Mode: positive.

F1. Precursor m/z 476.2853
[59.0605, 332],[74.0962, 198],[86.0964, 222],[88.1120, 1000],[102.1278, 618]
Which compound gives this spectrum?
Low-mass fragments fit 102.1278 C6H16N+, 88.1120 C5H14N+, 86.0964 C5H12N+, 74.0962 C4H12N+, 59.0605 C2H7N2+. Formula: undetermined. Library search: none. The spectrum may be mixed. Eluted at 17.1 min. CE 30.

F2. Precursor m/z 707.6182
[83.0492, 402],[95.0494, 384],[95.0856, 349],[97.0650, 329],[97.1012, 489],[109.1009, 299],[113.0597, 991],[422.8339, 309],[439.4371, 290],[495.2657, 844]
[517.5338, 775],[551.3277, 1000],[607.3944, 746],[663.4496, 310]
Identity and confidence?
Composition C44H83O6+; not identified further. Eluted at 17.3 min. CE 30.
Peak formulas, by exact mass: 83.0492 C5H7O+; 95.0494 C6H7O+; 95.0856 C7H11+; 97.0650 C6H9O+; 97.1012 C7H13+; 109.1009 C8H13+; 113.0597 C6H9O2+; 517.5338 C36H69O+

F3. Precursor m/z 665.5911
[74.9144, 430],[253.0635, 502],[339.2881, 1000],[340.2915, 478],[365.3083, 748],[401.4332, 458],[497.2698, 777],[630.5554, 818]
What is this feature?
Tentative composition C41H78NO5+. What was isolated is the M+1 isotope of that ion. Eluted at 17.2 min. CE 30.

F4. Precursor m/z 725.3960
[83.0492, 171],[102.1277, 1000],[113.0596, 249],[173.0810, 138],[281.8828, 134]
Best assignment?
Low-mass fragments fit 173.0810 C8H13O4+, 113.0596 C6H9O2+, 102.1277 C6H16N+, 83.0492 C5H7O+. Formula: undetermined. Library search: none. The spectrum may be mixed. Eluted at 17.3 min. CE 30.

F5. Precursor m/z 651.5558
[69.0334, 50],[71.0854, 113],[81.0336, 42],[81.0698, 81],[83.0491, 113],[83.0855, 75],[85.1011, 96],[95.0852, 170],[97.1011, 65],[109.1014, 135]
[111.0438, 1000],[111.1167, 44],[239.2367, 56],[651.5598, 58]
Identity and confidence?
C40H75O6+; most likely C40H74O6 as [M+H]+. No structure assigned. Eluted at 17.2 min. CE 30.
Ranked candidates for C40H74O6 [M+H]+: CCCCCCCCCCCCCCCCCC(=O)OC1COC2C(OC(=O)CCCCCCCCCCCCCCC)COC12: 46%; not listed: 54%
Peak formulas, by exact mass: 69.0334 C4H5O+; 71.0854 C5H11+; 81.0336 C5H5O+; 81.0698 C6H9+; 83.0491 C5H7O+; 83.0855 C6H11+; 85.1011 C6H13+; 95.0852 C7H11+; 97.1011 C7H13+; 109.1014 C8H13+; 111.0438 C6H7O2+; 111.1167 C8H15+; 239.2367 C16H31O+; 651.5598 precursor

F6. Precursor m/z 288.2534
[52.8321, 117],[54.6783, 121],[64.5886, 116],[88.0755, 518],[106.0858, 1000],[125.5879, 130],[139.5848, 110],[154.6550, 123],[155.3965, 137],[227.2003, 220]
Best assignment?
Lauryl diethanolamide, CCCCCCCCCCCC(=O)N(CCO)CCO or a close isomer (C16H33NO3, [M+H]+). Eluted at 17.1 min. CE 30.
Ranked candidates for C16H33NO3 [M+H]+: Lauryl diethanolamide, CCCCCCCCCCCC(=O)N(CCO)CCO: 16%; not listed: 84%
Peak formulas, by exact mass: 88.0755 C4H10NO+; 106.0858 C4H12NO2+; 227.2003 C14H27O2+

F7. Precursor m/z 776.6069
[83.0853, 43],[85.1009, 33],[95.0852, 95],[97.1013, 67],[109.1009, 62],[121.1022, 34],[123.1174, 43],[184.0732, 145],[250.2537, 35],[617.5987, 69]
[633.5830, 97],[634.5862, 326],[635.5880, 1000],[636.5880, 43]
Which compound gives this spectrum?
Tentative composition C43H85NO8P+. What was isolated is the M+2 isotope of that ion. Eluted at 17.1 min. CE 30.

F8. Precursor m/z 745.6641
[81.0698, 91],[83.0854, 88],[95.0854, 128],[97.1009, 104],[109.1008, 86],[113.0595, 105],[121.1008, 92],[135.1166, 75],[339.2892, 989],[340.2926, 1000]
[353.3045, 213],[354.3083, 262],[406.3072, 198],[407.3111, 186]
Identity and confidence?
Low-mass fragments fit 135.1166 C10H15+, 121.1008 C9H13+, 113.0595 C6H9O2+, 109.1008 C8H13+, 97.1009 C7H13+, 95.0854 C7H11+, 83.0854 C6H11+, 81.0698 C6H9+. Formula: undetermined. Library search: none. The spectrum may be mixed. Eluted at 17.2 min. CE 30.

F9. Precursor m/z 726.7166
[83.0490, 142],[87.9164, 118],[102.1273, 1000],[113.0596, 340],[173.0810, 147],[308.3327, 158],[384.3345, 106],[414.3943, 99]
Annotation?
Low-mass fragments fit 173.0810 C8H13O4+, 113.0596 C6H9O2+, 102.1273 C6H16N+, 83.0490 C5H7O+. Formula: undetermined. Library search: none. Eluted at 17.2 min. CE 30.

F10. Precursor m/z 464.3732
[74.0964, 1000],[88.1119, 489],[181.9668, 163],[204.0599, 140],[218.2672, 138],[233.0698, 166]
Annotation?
Tentative composition C28H50NO4+. The spectrum may be mixed. Eluted at 17.2 min. CE 30.
Peak formulas, by exact mass: 74.0964 C4H12N+; 88.1119 C5H14N+

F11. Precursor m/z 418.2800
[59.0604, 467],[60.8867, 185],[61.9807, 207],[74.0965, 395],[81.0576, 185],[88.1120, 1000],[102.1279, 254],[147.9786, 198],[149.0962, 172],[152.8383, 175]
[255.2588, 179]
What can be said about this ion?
Low-mass fragments fit 149.0962 C10H13O+, 102.1279 C6H16N+, 88.1120 C5H14N+, 74.0965 C4H12N+, 59.0604 C2H7N2+. Formula: undetermined. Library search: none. The spectrum may be mixed. Eluted at 17.1 min. CE 30.

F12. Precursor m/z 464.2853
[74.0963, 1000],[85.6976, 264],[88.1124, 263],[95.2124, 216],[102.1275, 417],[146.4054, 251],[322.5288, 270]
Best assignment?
Tentative composition C22H42NO9+. This ion alone may not settle the call. The spectrum may be mixed. Eluted at 17.2 min. CE 30.
Peak formulas, by exact mass: 74.0963 C4H12N+; 88.1124 C5H14N+; 102.1275 C6H16N+

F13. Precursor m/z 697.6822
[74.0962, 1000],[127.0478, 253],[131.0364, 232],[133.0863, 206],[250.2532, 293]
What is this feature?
Low-mass fragments fit 74.0962 C4H12N+. Formula candidates: C43H89N2O4+, score 0.37. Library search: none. Eluted at 17.3 min. CE 30.

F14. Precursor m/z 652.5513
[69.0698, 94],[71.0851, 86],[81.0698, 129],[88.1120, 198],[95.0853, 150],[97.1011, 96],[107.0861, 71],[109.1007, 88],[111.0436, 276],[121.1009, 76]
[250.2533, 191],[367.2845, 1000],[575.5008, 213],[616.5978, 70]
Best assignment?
Tentative composition C39H74NO6+. Eluted at 17.2 min. CE 30.
Peak formulas, by exact mass: 69.0698 C5H9+; 71.0851 C5H11+; 81.0698 C6H9+; 95.0853 C7H11+; 97.1011 C7H13+; 107.0861 C8H11+; 109.1007 C8H13+; 111.0436 C6H7O2+; 121.1009 C9H13+; 250.2533 C17H32N+; 367.2845 C22H39O4+; 575.5008 C37H67O4+

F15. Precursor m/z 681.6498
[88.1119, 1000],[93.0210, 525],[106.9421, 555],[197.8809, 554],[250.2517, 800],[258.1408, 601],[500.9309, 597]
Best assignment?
Likely the lipid Cer 42:2;O3 (C42H81NO4, [M+NH4]+). This scan alone may not settle the call. The spectrum may be mixed. Eluted at 17.3 min. CE 30.
Peak formulas, by exact mass: 88.1119 C5H14N+; 93.0210 C5H3NO+•; 250.2517 C17H32N+

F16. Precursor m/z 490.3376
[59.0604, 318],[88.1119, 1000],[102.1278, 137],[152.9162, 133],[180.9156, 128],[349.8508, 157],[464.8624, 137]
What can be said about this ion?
Low-mass fragments fit 102.1278 C6H16N+, 88.1119 C5H14N+, 59.0604 C2H7N2+. Formula: undetermined. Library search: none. The spectrum may be mixed. Eluted at 17.1 min. CE 30.

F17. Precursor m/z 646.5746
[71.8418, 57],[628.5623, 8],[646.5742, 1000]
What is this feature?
Composition C39H77NNaO4+; not identified further. This ion alone may not settle the call. Eluted at 17.2 min. CE 30.

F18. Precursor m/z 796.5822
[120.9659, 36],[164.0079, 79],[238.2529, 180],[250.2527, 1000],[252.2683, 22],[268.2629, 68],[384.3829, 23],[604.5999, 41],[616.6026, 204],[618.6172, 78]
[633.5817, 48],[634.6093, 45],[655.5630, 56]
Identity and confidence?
Likely the lipid PE 38:1 (C43H84NO8P, [M+Na]+). This ion alone may not settle the call. Eluted at 17.2 min. CE 30.
Peak formulas, by exact mass: 164.0079 C2H8NNaO4P+; 238.2529 C16H32N+; 250.2527 C17H32N+; 268.2629 C17H34NO+; 616.6026 C41H78NO2+; 618.6172 C41H80NO2+; 633.5817 C41H77O4+; 634.6093 C39H81NNaO3+; 655.5630 C41H76NaO4+

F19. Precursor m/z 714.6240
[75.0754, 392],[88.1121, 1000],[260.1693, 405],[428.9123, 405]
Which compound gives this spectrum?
Tentative composition C42H84NO7+. This scan alone may not settle the call. Some main peaks are unassigned, so the spectrum may be mixed. Eluted at 17.2 min. CE 30.

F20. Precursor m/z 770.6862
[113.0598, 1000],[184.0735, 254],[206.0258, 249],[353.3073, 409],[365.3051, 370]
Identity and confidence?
Tentative composition C46H92NO7+. This scan alone may not settle the call. Eluted at 17.2 min. CE 30.
Peak formulas, by exact mass: 113.0598 C6H9O2+; 184.0735 C9H12O4+•; 353.3073 C25H39N+•; 365.3051 C23H41O3+

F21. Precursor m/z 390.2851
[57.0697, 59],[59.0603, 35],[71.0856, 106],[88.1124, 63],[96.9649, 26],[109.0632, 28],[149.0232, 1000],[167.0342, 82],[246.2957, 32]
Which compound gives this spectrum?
Tentative composition C20H40NO6+. This ion alone may not settle the call. The spectrum may be mixed. Eluted at 17.2 min. CE 30.
Peak formulas, by exact mass: 57.0697 C4H9+; 71.0856 C5H11+; 88.1124 C5H14N+; 149.0232 C8H5O3+; 167.0342 C8H7O4+

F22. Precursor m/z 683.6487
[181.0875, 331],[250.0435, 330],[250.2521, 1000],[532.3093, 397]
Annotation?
Tentative composition C42H85N2O4+. What was isolated is the M+2 isotope of that ion. Eluted at 17.2 min. CE 30.

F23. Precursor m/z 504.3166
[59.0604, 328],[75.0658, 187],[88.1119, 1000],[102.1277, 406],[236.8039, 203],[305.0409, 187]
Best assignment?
Low-mass fragments fit 102.1277 C6H16N+, 88.1119 C5H14N+, 59.0604 C2H7N2+. Formula: undetermined. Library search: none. The spectrum may be mixed. Eluted at 17.2 min. CE 30.

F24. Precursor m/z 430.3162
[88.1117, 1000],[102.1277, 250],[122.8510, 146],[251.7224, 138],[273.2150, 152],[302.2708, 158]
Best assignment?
Formula candidates: C23H44NO6+, score 0.59. If C23H44NO6+: fragment formulas: 102.1277 C6H16N+, 88.1117 C5H14N+. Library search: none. The spectrum may be mixed. Eluted at 17.1 min. CE 30.

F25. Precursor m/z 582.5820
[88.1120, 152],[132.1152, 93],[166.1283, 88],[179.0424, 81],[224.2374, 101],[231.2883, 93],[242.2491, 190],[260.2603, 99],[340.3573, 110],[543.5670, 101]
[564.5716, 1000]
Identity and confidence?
Tentatively the lipid Cer 37:0;O2 (C37H75NO3, [M+H]+). This scan alone may not settle the call. Eluted at 17.1 min. CE 30.
Peak formulas, by exact mass: 88.1120 C5H14N+; 224.2374 C15H30N+; 340.3573 C22H46NO+; 564.5716 C37H74NO2+

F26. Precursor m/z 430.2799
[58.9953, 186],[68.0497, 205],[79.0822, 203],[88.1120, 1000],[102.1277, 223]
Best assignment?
Low-mass fragments fit 102.1277 C6H16N+, 88.1120 C5H14N+, 68.0497 C4H6N+. Formula: undetermined. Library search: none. The spectrum may be mixed. Eluted at 17.1 min. CE 30.

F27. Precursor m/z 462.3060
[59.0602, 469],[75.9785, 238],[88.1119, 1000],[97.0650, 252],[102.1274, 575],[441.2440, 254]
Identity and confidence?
Low-mass fragments fit 102.1274 C6H16N+, 97.0650 C6H9O+, 88.1119 C5H14N+, 59.0602 C2H7N2+. Formula: undetermined. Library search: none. The spectrum may be mixed. Eluted at 17.1 min. CE 30.

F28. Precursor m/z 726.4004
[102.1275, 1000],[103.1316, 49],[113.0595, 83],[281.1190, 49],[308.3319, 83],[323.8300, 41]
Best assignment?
Low-mass fragments fit 113.0595 C6H9O2+, 102.1275 C6H16N+. Formula candidates: C44H56NO8+, score 0.34. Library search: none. The spectrum may be mixed. Eluted at 17.2 min. CE 30.

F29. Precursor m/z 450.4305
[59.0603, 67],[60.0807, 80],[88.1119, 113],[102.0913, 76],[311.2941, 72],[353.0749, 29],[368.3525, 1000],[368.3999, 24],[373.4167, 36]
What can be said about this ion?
Tentative composition C29H56NO2+. The spectrum may be mixed. Eluted at 17.1 min. CE 30.
Peak formulas, by exact mass: 60.0807 C3H10N+; 88.1119 C5H14N+; 102.0913 C5H12NO+; 311.2941 C20H39O2+; 368.3525 C23H46NO2+

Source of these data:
Instrument: Thermo Orbitrap ID-X Tribrid
Study design: Lipidomics of C. elegans comparing wild type, osm-8 null mutants and osm-8; ptr-23 double mutants grown under isotonic conditions. The study asks how skin-expressed osm-8 and ptr-23 alter lysosomal lipids such as BMP.
This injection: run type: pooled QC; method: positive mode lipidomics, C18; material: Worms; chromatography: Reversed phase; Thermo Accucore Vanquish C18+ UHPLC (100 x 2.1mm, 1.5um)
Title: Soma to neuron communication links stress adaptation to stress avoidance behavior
